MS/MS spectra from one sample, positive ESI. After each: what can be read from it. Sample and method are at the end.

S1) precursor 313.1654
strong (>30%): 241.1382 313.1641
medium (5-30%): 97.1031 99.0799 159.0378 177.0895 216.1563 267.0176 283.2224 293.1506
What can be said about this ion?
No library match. Formula: undetermined. Retention 219 s.

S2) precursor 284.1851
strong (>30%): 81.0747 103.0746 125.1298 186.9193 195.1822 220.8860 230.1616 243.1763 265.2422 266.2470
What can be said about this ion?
Ion formula probably C15H26NO4+. Some main peaks are unassigned, so the spectrum may be mixed. Retention 246 s.

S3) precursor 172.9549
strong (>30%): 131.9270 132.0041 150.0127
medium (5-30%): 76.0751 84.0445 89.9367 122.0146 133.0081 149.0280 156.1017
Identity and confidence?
Reads as inorganic or metal-containing ion. This scan alone may not settle the call. Retention 256 s.

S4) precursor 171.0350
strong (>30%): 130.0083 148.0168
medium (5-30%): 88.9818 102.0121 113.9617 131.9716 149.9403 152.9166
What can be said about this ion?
Likely calcium adduct ion: CaC9H9N+. Retention 272 s.

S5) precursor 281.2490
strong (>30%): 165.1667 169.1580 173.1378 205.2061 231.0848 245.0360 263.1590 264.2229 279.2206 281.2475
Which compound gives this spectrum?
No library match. Formula: undetermined. Neutral losses: NH3 to 264.2229. Retention 302 s.

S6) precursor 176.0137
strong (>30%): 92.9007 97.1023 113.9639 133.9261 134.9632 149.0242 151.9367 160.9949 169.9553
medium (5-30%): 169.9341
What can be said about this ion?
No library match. Formula: undetermined. Retention 304 s.

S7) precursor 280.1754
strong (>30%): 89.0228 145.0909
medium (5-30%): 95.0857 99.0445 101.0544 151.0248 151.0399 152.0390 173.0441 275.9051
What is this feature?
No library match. Formula: undetermined. Low-mass fragments fit 89.0228 C3H5O3+. Retention 316 s.

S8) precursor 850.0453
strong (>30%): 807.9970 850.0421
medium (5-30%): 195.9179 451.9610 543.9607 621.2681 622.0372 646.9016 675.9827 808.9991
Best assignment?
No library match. Formula: undetermined. Neutral losses: C3H6 to 807.9970. Retention 318 s.

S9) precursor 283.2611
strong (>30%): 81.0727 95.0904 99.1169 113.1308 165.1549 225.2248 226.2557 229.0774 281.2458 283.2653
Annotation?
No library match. Formula: undetermined. Retention 322 s.

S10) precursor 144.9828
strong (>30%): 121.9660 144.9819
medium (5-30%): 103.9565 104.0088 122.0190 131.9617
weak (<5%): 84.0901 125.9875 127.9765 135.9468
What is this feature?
Likely chromium adduct ion: CrC2H7NO3+. Retention 324 s.

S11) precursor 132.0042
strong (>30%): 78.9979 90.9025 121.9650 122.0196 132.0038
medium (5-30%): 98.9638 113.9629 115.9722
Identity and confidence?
Reads as inorganic or metal-containing ion. Retention 334 s.

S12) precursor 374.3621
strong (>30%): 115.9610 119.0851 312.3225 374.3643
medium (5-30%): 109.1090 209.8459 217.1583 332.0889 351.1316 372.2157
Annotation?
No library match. Formula: undetermined. Low-mass fragments fit 119.0851 C9H11+. Retention 335 s.

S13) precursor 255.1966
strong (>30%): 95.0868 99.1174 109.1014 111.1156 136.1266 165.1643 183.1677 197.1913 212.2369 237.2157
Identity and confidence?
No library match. Formula: undetermined. Low-mass fragments fit 165.1643 C12H21+, 109.1014 C8H13+, 99.1174 C7H15+. Retention 357 s.

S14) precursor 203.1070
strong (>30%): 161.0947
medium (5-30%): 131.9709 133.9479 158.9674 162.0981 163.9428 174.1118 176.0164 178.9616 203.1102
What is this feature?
Ion formula probably C13H15O2+. Some main peaks are unassigned, so the spectrum may be mixed. Retention 358 s.

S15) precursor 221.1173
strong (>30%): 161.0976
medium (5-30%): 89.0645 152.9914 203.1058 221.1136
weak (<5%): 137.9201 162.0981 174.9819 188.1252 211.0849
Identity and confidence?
The ion is C13H17O3+. Another ion of the same compound would help confirm this. Retention 359 s.

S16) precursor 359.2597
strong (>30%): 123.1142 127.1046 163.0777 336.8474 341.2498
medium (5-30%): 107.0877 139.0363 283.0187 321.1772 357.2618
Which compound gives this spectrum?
Ion formula probably C23H35O3+. Some main peaks are unassigned, so the spectrum may be mixed. Retention 366 s.

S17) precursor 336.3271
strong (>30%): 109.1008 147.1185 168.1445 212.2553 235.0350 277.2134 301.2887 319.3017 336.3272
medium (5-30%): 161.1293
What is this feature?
Ion formula probably C22H42NO+. Some main peaks are unassigned, so the spectrum may be mixed. Retention 394 s.

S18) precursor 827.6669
strong (>30%): 184.0725 [C5H15NO4P+]
medium (5-30%): 185.0704 [C11H9N2O+]
weak (<5%): 319.9799 326.2640 395.8247 545.3081 585.4131 740.0931 759.2462 824.6269
Identity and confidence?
Ion formula probably C47H92N2O7P+. Retention 407 s.

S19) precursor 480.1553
strong (>30%): 207.0296 223.0634 226.0556 281.0457 297.0805 [C20H10FN2+] 298.0824 299.0633 371.1030 372.1025 [C21H17F3NS+]
medium (5-30%): 225.0478
Annotation?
Ion formula probably C23H25F3N3O3S+. Another ion of the same compound would help confirm this. Retention 412 s.

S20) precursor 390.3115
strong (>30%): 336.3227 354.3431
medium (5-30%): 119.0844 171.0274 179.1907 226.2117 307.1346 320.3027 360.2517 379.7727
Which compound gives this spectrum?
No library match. Formula: undetermined. Retention 419 s.

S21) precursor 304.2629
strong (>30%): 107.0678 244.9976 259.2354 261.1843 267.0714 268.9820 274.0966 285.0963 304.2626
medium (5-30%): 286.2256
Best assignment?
The ion is C18H35NNaO+. Another ion of the same compound would help confirm this. Some main peaks are unassigned, so the spectrum may be mixed. Retention 434 s.

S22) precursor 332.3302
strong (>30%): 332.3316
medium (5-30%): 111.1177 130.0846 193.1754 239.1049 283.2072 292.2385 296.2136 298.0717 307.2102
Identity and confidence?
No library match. Formula: undetermined. Low-mass fragments fit 111.1177 C8H15+. Retention 441 s.

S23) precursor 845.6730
strong (>30%): 184.0734 [C5H15NO4P+]
medium (5-30%): 808.0011 845.6718 [C47H94N2O8P+ (precursor)]
weak (<5%): 147.1188 176.1336 178.1279 185.0781 276.9702 284.9653 843.6425
Which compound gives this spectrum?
Ion formula probably C47H94N2O8P+. Retention 444 s.

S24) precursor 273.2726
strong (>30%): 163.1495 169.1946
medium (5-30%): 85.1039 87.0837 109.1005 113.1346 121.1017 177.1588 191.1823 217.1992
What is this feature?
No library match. Formula: undetermined. Retention 445 s.

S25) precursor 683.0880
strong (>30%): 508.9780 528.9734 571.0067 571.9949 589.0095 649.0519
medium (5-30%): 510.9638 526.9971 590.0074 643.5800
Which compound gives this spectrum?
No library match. Ranked ion formulas (unconfirmed): C26H23N2O20+ (95% of fragment height). Retention 448 s.

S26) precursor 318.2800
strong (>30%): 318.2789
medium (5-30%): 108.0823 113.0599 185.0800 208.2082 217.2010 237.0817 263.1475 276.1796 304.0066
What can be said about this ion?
Ion formula probably C21H36NO+. Retention 449 s.

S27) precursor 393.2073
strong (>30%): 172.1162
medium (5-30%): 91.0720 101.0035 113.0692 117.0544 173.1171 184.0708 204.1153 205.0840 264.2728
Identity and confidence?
Ion formula probably C18H37N2OS3+. This scan alone may not settle the call. Some main peaks are unassigned, so the spectrum may be mixed. Retention 460 s.

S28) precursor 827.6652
strong (>30%): 184.0730 [C5H15NO4P+]
medium (5-30%): 185.0770 825.6487 827.6649 [C47H92N2O7P+ (precursor)]
weak (<5%): 86.0899 161.0962 175.1357 806.5662 824.5602 824.6356
Best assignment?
Ion formula probably C47H92N2O7P+. Retention 478 s.

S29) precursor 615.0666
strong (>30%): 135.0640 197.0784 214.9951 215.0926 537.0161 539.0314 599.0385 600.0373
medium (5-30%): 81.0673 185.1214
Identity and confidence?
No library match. Formula: undetermined. Neutral losses: C6H6 to 537.0161. Retention 488 s.

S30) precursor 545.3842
strong (>30%): 183.1750 [C12H23O+] 545.3856 [C33H53O6+ (precursor)]
medium (5-30%): 117.0911 [C6H13O2+] 156.1391 184.0733 184.1780 228.1200 345.2164 472.4119 506.7460
Best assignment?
Ion formula probably C33H53O6+. Another ion of the same compound would help confirm this. Retention 490 s.

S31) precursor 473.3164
strong (>30%): 249.0656 [C15H9N2O2+] 305.1292 [C19H17N2O2+] 361.1911 [C23H25N2O2+] 362.2013 [C28H26+•] 417.2606 471.3588 473.3182 [C31H41N2O2+ (precursor)]
medium (5-30%): 137.0096 194.9889 433.2979 [C29H39NO2+•]
Best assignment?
Ion formula probably C31H41N2O2+. Retention 495 s.

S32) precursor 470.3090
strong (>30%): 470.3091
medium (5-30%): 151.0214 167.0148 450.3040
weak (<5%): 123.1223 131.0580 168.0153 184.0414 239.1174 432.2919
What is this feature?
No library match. Formula: undetermined. Neutral losses: HF to 450.3040. Retention 497 s.

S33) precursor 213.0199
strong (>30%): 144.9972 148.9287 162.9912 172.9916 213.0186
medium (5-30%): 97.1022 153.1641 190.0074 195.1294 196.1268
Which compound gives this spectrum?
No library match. Formula: undetermined. Retention 595 s.

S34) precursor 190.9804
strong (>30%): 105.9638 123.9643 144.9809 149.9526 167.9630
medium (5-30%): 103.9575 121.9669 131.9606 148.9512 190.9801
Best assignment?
Reads as inorganic or metal-containing ion. Retention 599 s.

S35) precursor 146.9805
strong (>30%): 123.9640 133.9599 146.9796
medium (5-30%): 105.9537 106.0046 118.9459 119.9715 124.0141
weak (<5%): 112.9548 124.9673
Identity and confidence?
Reads as inorganic or metal-containing ion. Retention 601 s.

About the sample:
Sample origin: Homo sapiens
Acquired on: maXis
Sample metadata: material: saliva; extract: methanol-water (4:1); method: C18 reverse phase, ESI positive, maXis
Project: Children Saliva
